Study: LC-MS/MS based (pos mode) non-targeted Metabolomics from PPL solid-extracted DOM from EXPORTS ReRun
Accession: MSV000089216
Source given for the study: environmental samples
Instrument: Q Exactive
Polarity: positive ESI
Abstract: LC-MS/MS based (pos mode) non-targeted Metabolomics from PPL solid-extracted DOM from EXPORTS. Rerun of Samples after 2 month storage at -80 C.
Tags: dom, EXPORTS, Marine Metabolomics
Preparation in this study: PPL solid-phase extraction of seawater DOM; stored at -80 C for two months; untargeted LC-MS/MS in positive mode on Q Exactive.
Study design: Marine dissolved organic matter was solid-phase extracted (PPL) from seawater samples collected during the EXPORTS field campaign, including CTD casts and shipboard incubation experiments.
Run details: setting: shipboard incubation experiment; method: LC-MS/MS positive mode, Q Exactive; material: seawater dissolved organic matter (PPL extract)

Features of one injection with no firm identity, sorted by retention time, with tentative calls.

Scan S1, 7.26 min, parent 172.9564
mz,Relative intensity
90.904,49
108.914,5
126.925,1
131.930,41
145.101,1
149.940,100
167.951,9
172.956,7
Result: Likely inorganic or metal-containing ion. Confidence 0.80.

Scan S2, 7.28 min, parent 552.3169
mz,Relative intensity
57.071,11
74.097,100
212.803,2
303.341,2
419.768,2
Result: Low-mass fragments fit 74.097 C4H12N+. Ranked ion formulas (unconfirmed): C29H46NO9+ 0.44.

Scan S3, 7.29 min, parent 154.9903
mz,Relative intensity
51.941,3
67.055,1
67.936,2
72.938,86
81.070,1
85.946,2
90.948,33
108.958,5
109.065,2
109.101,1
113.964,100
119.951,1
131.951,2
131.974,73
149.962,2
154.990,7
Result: Likely inorganic or metal-containing ion. Confidence 0.80.
